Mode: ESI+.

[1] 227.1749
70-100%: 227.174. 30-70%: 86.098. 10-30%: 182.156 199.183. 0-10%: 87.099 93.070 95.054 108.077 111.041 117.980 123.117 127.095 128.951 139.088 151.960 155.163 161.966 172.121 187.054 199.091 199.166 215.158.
Ion formula probably C12H23N2O2+. Elutes at 2.5 min.

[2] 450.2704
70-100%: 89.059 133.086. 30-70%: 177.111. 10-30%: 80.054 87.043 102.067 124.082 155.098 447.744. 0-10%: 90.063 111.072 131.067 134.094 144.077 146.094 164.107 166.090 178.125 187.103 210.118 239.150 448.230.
Ion formula probably C21H40NO9+. This ion alone may not settle the call. (p = 0.78). Elutes at 2.5 min.
Fragment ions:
- 87.043 C4H7O2+
- 89.059 C4H9O2+
- 133.086 C6H13O3+
- 164.107 C10H14NO+
- 177.111 C8H17O4+

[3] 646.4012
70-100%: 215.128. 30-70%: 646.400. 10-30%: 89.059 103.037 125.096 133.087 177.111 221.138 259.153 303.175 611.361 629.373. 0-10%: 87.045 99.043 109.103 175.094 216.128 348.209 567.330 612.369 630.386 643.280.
Ion formula probably C29H60NO14+. (p = 0.58). Elutes at 2.8 min.
Ranked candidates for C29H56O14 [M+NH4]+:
- C#CCOCCOCCOCCOCCOCCOCCOCCOCCOCCOCCOCCOCCOCCO, p=46%
- none of these, p=54%
Fragment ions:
- 87.045 C4H7O2+
- 89.059 C4H9O2+
- 99.043 C5H7O2+
- 125.096 C8H13O+
- 177.111 C8H17O4+
- 215.128 C11H19O4+
- 221.138 C10H21O5+
- 259.153 C13H23O5+
- 303.175 C22H23O+
- 611.361 C29H55O13+ (loss of H2O + NH3)
- 629.373 C29H57O14+ (loss of NH3)
- 646.400 precursor

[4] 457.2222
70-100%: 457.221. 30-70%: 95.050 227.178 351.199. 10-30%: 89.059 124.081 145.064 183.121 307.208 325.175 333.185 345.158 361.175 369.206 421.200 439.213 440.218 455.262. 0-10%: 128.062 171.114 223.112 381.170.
Ion formula probably C26H33O7+. Elutes at 2.8 min.

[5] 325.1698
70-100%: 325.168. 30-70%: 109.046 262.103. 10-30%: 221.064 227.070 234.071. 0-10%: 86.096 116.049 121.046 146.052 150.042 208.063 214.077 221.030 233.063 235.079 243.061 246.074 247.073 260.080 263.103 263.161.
[M+H]+ of C20H21FN2O; best candidate, uncertain: Citalopram, CN(C)CCCC1(c2ccc(F)cc2)OCc2cc(C#N)ccc21. Elutes at 3.0 min.

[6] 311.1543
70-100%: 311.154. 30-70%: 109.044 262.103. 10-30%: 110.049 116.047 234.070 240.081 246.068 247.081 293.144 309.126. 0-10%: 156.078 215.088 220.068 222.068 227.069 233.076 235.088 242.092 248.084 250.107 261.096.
[M+H]+ of C19H19FN2O, probably N-desmethyl-citalopram, CNCCCC1(c2ccc(F)cc2)OCc2cc(C#N)ccc21. This scan alone may not settle the call. (p = 0.86). Elutes at 3.0 min.
Ranked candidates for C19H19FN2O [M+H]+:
- N-desmethyl-citalopram, CNCCCC1(c2ccc(F)cc2)OCc2cc(C#N)ccc21, p=86%
- none of these, p=14%
Fragment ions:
- 109.044 C7H6F+ fluorobenzyl
- 220.068 C16H9F+•
- 233.076 C17H10F+ (loss of C2H10N2O)
- 234.070 C16H9FN+ (loss of C3H11NO)
- 240.081 C15H11FNO+ from *C1(c2ccc(F)cc2)OCc2cc(C#N)ccc21
- 262.103 C18H13FN+ (loss of CH7NO)
- 293.144 C19H18FN2+ (loss of H2O)
- 311.154 precursor

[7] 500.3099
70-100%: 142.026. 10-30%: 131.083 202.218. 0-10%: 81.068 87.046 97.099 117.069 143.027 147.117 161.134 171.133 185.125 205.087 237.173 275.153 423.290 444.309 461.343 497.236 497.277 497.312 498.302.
Fragments with one fitting formula: 147.117 C11H15+, 117.069 C9H9+. Elutes at 3.2 min.

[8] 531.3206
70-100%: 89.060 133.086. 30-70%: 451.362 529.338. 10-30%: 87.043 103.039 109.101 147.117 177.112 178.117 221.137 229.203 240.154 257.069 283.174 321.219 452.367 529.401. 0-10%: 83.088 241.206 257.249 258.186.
Ion formula probably C24H51O10S+. (p = 0.58). Elutes at 3.7 min.
Ranked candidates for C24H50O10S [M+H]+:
- CCCCCCCCCCCCOCCOCCOCCOCCOCCOCCOS(=O)(=O)O, p=39%
- none of these, p=61%
Fragment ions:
- 87.043 C4H7O2+
- 89.060 C4H9O2+
- 103.039 C4H7O3+
- 109.101 C8H13+
- 133.086 C6H13O3+
- 147.117 C11H15+
- 177.112 C8H17O4+
- 257.069 C8H17O7S+
- 257.249 C16H33O2+
- 283.174 C12H27O7+
- 451.362 C24H51O7+ (loss of SO3)

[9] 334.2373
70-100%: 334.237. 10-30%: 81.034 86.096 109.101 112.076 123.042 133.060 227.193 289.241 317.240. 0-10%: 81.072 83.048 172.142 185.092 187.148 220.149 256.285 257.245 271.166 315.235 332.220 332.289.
Ion formula C20H32NO3+; adduct and structure open. Elutes at 3.7 min.

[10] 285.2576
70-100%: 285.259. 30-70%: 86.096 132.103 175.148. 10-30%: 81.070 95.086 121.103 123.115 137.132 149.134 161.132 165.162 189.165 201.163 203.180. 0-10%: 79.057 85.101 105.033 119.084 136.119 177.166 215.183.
Fragments with one fitting formula: 161.132 C12H17+, 137.132 C10H17+, 95.086 C7H11+, 85.101 C6H13+, 81.070 C6H9+. Elutes at 4.1 min.

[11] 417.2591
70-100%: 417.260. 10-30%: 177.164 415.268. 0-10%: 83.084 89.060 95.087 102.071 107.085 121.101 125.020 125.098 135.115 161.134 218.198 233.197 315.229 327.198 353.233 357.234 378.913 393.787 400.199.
Fragments with one fitting formula: 121.101 C9H13+, 107.085 C8H11+, 89.060 C4H9O2+. Elutes at 4.2 min.

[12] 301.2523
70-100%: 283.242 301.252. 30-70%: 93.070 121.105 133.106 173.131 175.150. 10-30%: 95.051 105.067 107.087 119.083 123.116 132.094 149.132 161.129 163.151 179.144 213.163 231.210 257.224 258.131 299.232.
Ion formula C21H33O+; adduct and structure open. Elutes at 4.2 min.

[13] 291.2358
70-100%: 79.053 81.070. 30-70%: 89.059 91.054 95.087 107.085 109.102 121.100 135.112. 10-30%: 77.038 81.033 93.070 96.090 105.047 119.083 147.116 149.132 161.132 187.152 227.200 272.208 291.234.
Fragments with one fitting formula: 91.054 C7H7+, 89.059 C4H9O2+, 81.070 C6H9+, 79.053 C6H7+, 77.038 C6H5+. Elutes at 4.3 min.

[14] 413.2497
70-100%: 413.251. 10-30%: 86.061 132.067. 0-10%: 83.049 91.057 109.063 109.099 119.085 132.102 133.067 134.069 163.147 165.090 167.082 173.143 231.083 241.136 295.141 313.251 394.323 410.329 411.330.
Ion formula probably C22H37O7+. This scan alone may not settle the call. Elutes at 4.7 min.

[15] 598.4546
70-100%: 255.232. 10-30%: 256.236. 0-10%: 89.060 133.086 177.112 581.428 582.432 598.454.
Likely CCCCCCCCCCCCCC(=O)OCCOCCOCCOCCOCCOCCOCCOCCO or a close isomer (C30H60O10, [M+NH4]+). (p = 0.74). Elutes at 5.1 min.
Ranked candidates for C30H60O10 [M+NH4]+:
- CCCCCCCCCCCCCC(=O)OCCOCCOCCOCCOCCOCCOCCOCCO, p=74%
- none of these, p=26%
Fragment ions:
- 89.060 C4H9O2+
- 133.086 C6H13O3+
- 255.232 C16H31O2+
- 581.428 C30H61O10+ (loss of NH3)
- 598.454 precursor

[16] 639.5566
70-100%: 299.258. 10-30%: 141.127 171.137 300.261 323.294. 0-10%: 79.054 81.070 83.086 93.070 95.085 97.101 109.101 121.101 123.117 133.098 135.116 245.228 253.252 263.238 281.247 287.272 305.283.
Candidate ion formulas, none certain: C39H75O6+ (87% of fragment height). Top candidate: [M+H]+ of C39H74O6. Under C39H75O6+: assigned ions: 323.294 C21H39O2+, 305.283 C21H37O+, 299.258 C18H35O3+, 287.272 C21H35+, 281.247 C18H33O2+, 263.238 C18H31O+, 171.137 C10H19O2+, 141.127 C9H17O+, 135.116 C10H15+, 123.117 C9H15+, 121.101 C9H13+, 109.101 C8H13+, 97.101 C7H13+, 95.085 C7H11+, 83.086 C6H11+, 81.070 C6H9+, 79.054 C6H7+. Elutes at 5.2 min.

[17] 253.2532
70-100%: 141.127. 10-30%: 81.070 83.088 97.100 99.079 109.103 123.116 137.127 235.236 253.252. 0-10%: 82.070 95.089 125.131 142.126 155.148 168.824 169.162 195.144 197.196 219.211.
Ion formula probably C17H33O+. This scan alone may not settle the call. (p = 0.89). Elutes at 5.2 min.
Fragment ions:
- 81.070 C6H9+
- 97.100 C7H13+
- 123.116 C9H15+
- 125.131 C9H17+
- 141.127 C9H17O+
- 219.211 C16H27+ (loss of CH6O)
- 253.252 precursor

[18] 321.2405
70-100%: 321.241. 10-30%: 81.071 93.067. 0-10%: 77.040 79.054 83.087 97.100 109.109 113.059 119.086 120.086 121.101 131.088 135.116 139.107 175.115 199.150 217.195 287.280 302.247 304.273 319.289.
Ion formula C18H34NaO3+; adduct and structure open. This ion alone may not settle the call. Elutes at 5.2 min.

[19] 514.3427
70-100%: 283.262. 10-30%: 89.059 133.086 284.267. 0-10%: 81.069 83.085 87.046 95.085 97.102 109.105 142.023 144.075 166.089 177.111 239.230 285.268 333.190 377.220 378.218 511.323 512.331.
Fragments with one fitting formula: 133.086 C6H13O3+, 95.085 C7H11+, 89.059 C4H9O2+. Elutes at 5.4 min.

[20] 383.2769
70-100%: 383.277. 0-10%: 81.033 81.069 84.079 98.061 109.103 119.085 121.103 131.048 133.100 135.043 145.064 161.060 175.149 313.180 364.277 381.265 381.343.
Fragments with one fitting formula: 133.100 C10H13+, 119.085 C9H11+, 84.079 C5H10N+, 81.069 C6H9+. Elutes at 5.4 min.

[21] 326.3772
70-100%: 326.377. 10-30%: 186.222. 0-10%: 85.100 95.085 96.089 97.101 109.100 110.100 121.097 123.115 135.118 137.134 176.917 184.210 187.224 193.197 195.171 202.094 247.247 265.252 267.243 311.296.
Likely Didecyl-dimethylammonium, CCCCCCCCCC[N+](C)(C)CCCCCCCCCC or a close isomer (C22H48N, [M]+). (p = 0.86). Elutes at 6.3 min.
Ranked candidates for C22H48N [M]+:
- Didecyl-dimethylammonium, CCCCCCCCCC[N+](C)(C)CCCCCCCCCC, p=39%
- none of these, p=61%
Fragment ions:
- 97.101 C7H13+
- 186.222 C12H28N+
- 326.377 precursor

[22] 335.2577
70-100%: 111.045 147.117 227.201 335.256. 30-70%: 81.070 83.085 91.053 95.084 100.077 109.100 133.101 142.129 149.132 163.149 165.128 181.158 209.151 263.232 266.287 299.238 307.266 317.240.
Ion formula C21H35O3+; adduct and structure open. Elutes at 6.9 min.

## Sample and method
Organism: Homo sapiens
Instrument: maXis
Sample: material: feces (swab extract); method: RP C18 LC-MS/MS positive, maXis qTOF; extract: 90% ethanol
Dataset: AMG 500 antibiotics 09222016
